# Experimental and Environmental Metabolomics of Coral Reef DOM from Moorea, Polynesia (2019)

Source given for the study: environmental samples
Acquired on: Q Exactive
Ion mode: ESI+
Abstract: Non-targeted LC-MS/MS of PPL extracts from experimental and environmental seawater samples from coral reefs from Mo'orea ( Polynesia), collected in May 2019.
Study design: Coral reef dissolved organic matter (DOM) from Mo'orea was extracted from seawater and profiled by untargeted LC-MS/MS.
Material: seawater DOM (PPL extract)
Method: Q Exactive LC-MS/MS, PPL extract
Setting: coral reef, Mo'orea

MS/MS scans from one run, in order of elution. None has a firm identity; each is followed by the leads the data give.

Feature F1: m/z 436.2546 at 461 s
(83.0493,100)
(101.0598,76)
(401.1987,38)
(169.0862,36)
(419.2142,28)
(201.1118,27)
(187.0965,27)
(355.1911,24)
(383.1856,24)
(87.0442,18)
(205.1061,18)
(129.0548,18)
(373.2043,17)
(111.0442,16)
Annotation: [M+NH4]+ of C20H34O9; best candidate, uncertain: (AA-BD)2 linear, O=C(O)CCCCC(=O)OCCCCOC(=O)CCCCC(=O)OCCCCO. This scan alone may not settle the call. (p = 0.69).
Assigned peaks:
- 83.0493 C5H7O+
- 87.0442 C4H7O2+
- 101.0598 C5H9O2+
- 111.0442 C6H7O2+
- 129.0548 C6H9O3+
- 169.0862 C9H13O3+
- 187.0965 C9H15O4+
- 201.1118 C10H17O4+
Ranked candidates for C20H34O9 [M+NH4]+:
- (AA-BD)2 linear, O=C(O)CCCCC(=O)OCCCCOC(=O)CCCCC(=O)OCCCCO (0.69)
- none of these (0.31)

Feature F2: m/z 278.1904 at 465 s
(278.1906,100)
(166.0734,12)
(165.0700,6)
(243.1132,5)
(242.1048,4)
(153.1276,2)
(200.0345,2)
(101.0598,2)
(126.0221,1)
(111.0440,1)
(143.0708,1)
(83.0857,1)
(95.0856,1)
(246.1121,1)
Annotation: Ion formula C20H24N+; adduct and structure open. This scan alone may not settle the call.

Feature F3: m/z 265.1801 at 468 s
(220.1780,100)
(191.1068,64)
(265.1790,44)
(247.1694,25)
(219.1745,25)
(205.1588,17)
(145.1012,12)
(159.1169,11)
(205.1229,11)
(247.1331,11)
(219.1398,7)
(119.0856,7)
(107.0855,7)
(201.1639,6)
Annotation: Ion formula C16H25O3+; adduct and structure open. (p = 1.00).
Assigned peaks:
- 107.0855 C8H11+ (loss of C8H14O3)
- 119.0856 C9H11+ (loss of C7H14O3)
- 145.1012 C11H13+ (loss of C5H12O3)
- 159.1169 C12H15+ (loss of C4H10O3)
- 191.1068 C12H15O2+ (loss of C4H10O)
- 201.1639 C15H21+ (loss of CH2O2 + H2O)
- 205.1229 C13H17O2+ (loss of C3H8O)
- 205.1588 C14H21O+ (loss of C2H4O2)
- 219.1745 C15H23O+ (loss of CH2O2)
- 247.1694 C16H23O2+ (loss of H2O)
- 265.1790 C16H25O3+ (precursor)

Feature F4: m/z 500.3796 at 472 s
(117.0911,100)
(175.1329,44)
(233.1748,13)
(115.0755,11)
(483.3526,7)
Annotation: Likely PPG (8), CC(O)COC(C)COC(C)COC(C)COC(C)COC(C)COC(C)COC(C)CO (C24H50O9, [M+NH4]+). Class: Organooxygen compounds. (p = 0.77).
Assigned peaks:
- 115.0755 C6H11O2+
- 117.0911 C6H13O2+
- 175.1329 C9H19O3+
- 233.1748 C12H25O4+
- 483.3526 C24H51O9+ (loss of NH3)
Ranked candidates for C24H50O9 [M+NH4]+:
- PPG (8), CC(O)COC(C)COC(C)COC(C)COC(C)COC(C)COC(C)COC(C)CO (0.77)
- OCCCOCCCOCCCOCCCOCCCOCCCOCCCOCCCO (0.05)
- CC(O)COC(C)COC(C)COC(C)COCC(C)OCC(C)OCC(C)OCC(C)O (0.04)
- none of these (0.14)

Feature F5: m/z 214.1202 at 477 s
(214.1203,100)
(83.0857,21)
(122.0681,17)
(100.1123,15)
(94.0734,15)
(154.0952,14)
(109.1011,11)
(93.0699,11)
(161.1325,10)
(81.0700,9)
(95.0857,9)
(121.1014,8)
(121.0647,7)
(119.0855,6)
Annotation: Best ion formula, uncertain: C12H17NNaO+. This scan alone may not settle the call. (p = 0.78).
Assigned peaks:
- 81.0700 C6H9+ (loss of C6H8NNaO)
- 83.0857 C6H11+ (loss of C6H6NNaO)
- 93.0699 C7H9+ (loss of C5H8NNaO)
- 95.0857 C7H11+ (loss of C5H6NNaO)
- 100.1123 C6H14N+ (loss of C6H3NaO)
- 109.1011 C8H13+ (loss of C4H4NNaO)
- 119.0855 C9H11+ (loss of C3H6NNaO)
- 121.0647 C8H9O+ (loss of C4H8NNa)
- 121.1014 C9H13+ (loss of C3H4NNaO)
- 161.1325 C12H17+ (loss of NNaO)
- 214.1203 C12H17NNaO+ (precursor)

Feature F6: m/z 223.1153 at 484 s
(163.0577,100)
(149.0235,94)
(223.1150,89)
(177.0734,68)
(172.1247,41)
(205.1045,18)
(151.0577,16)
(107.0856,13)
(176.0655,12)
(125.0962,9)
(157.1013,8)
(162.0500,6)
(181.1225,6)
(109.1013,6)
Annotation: Ion formula C13H19OS+; adduct and structure open. This scan alone may not settle the call. (p = 0.95).
Assigned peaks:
- 107.0856 C8H11+ (loss of C5H8OS)
- 109.1013 C8H13+ (loss of C5H6OS)
- 125.0962 C8H13O+ (loss of C5H6S)
- 151.0577 C9H11S+ (loss of C4H8O)
- 157.1013 C12H13+ (loss of CH6OS)
- 163.0577 C10H11S+ (loss of C3H8O)
- 172.1247 C13H16+•
- 176.0655 C11H12S+•
- 177.0734 C11H13S+ (loss of C2H6O)
- 205.1045 C13H17S+ (loss of H2O)
- 223.1150 C13H19OS+ (precursor)

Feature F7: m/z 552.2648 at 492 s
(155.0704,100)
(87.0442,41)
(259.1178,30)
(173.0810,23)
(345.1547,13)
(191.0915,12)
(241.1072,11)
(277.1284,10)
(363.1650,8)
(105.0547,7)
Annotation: Likely CC(O)CC(=O)OC(C)CC(=O)OC(C)CC(=O)OC(C)CC(=O)OC(C)CC(=O)OC(C)CC(=O)O (C24H38O13, [M+NH4]+). Class: Carboxylic acids and derivatives. (p = 0.76).
Assigned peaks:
- 87.0442 C4H7O2+
- 105.0547 C4H9O3+
- 155.0704 C8H11O3+
- 173.0810 C8H13O4+
- 191.0915 C8H15O5+
- 241.1072 C12H17O5+
- 259.1178 C12H19O6+
- 277.1284 C12H21O7+
- 345.1547 C16H25O8+
- 363.1650 C16H27O9+ (loss of C8H15NO4)
Ranked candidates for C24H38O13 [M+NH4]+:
- CC(O)CC(=O)OC(C)CC(=O)OC(C)CC(=O)OC(C)CC(=O)OC(C)CC(=O)OC(C)CC(=O)O (0.76)
- none of these (0.24)

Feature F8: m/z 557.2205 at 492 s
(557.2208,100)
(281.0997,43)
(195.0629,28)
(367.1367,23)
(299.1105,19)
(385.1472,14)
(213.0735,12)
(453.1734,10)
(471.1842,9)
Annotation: Likely CC(O)CC(=O)OC(C)CC(=O)OC(C)CC(=O)OC(C)CC(=O)OC(C)CC(=O)OC(C)CC(=O)O (C24H38O13, [M+Na]+). Class: Carboxylic acids and derivatives. (p = 0.79).
Assigned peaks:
- 195.0629 C8H12NaO4+
- 213.0735 C8H14NaO5+
- 281.0997 C12H18NaO6+
- 299.1105 C12H20NaO7+
- 367.1367 C16H24NaO8+ (loss of C8H14O5)
- 385.1472 C16H26NaO9+ (loss of C8H12O4)
- 453.1734 C20H30NaO10+ (loss of C4H8O3)
- 471.1842 C20H32NaO11+ (loss of C4H6O2)
- 557.2208 C24H38NaO13+ (precursor)
Ranked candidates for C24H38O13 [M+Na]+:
- CC(O)CC(=O)OC(C)CC(=O)OC(C)CC(=O)OC(C)CC(=O)OC(C)CC(=O)OC(C)CC(=O)O (0.79)
- none of these (0.21)

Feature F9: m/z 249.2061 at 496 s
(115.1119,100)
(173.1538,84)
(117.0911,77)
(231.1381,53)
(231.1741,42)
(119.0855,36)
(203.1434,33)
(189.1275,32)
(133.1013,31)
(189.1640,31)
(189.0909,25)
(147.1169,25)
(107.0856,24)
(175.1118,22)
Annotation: Ion C13H29O4+, likely [M+H]+ of C13H28O4; structure open.

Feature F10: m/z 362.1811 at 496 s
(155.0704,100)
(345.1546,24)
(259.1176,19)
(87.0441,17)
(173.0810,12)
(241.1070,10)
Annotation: [M+NH4]+ of C16H24O8; best candidate, uncertain: CC1CC(=O)OC(C)CC(=O)OC(C)CC(=O)OC(C)CC(=O)O1. (p = 0.60).
Assigned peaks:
- 87.0441 C4H7O2+
- 155.0704 C8H11O3+
- 173.0810 C8H13O4+ (loss of C8H15NO4)
- 241.1070 C12H17O5+ (loss of C4H11NO3)
- 259.1176 C12H19O6+ (loss of C4H9NO2)
- 345.1546 C16H25O8+ (loss of NH3)
Ranked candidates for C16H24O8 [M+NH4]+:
- CC1CC(=O)OC(C)CC(=O)OC(C)CC(=O)OC(C)CC(=O)O1 (0.60)
- none of these (0.40)

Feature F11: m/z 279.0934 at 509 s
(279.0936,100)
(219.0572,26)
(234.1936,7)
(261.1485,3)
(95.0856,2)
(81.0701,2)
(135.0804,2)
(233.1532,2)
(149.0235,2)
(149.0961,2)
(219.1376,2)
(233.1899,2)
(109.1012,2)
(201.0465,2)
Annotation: Best ion formula, uncertain: C18H16OP+.

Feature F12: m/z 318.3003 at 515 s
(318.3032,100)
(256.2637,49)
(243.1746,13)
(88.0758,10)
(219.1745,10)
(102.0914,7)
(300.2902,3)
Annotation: Candidate ion formulas, none certain: C18H40NO3+ 0.86. Assuming C18H40NO3+: main product ions: 300.2902 C18H38NO2+, 256.2637 C16H34NO+, 102.0914 C5H12NO+, 88.0758 C4H10NO+.

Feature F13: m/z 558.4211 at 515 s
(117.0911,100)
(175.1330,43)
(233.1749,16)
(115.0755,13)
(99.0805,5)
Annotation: [M+NH4]+ of C27H56O10; best candidate, uncertain: PPG (9), CC(O)COC(C)COC(C)COC(C)COC(C)COC(C)COC(C)COC(C)COC(C)CO. Class: Organooxygen compounds. (p = 0.67).
Assigned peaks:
- 99.0805 C6H11O+
- 115.0755 C6H11O2+
- 117.0911 C6H13O2+
- 175.1330 C9H19O3+
- 233.1749 C12H25O4+
Ranked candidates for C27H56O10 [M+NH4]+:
- PPG (9), CC(O)COC(C)COC(C)COC(C)COC(C)COC(C)COC(C)COC(C)COC(C)CO (0.67)
- none of these (0.33)

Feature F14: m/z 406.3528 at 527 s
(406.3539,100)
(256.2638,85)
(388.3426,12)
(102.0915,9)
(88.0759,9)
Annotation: [M+H]+ of C22H47NO5; probably CCCCCCCCCCCCN(CCO)CCOCCOCCOCCO or a near isomer. Class: Organonitrogen compounds. (p = 0.72).
Assigned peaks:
- 88.0759 C4H10NO+
- 102.0915 C5H12NO+
- 256.2638 C16H34NO+ (loss of C6H14O4)
- 388.3426 C22H46NO4+ (loss of H2O)
- 406.3539 C22H48NO5+ (precursor)
Ranked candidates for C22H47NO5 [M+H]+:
- CCCCCCCCCCCCN(CCO)CCOCCOCCOCCO (0.72)
- none of these (0.28)

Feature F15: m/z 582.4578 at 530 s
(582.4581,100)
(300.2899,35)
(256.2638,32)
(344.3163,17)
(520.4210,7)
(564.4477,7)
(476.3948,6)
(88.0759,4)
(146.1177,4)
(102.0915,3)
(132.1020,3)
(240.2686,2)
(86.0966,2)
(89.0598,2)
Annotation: Best ion formula, uncertain: C30H64NO9+. This scan alone may not settle the call. (p = 0.73).
Assigned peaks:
- 86.0966 C5H12N+
- 88.0759 C4H10NO+
- 89.0598 C4H9O2+
- 102.0915 C5H12NO+
- 132.1020 C6H14NO2+
- 146.1177 C7H16NO2+
- 240.2686 C16H34N+
- 256.2638 C16H34NO+
- 300.2899 C18H38NO2+
- 344.3163 C20H42NO3+
- 476.3948 C26H54NO6+ (loss of C4H10O3)
- 520.4210 C28H58NO7+ (loss of C2H6O2)
- 564.4477 C30H62NO8+ (loss of H2O)
- 582.4581 C30H64NO9+ (precursor)
Ranked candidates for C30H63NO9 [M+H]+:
- CCCCCCCCCCCCN(CCOCCOCCO)CCOCCOCCOCCOCCOCCO (in silico) (0.14)
- none of these (0.86)
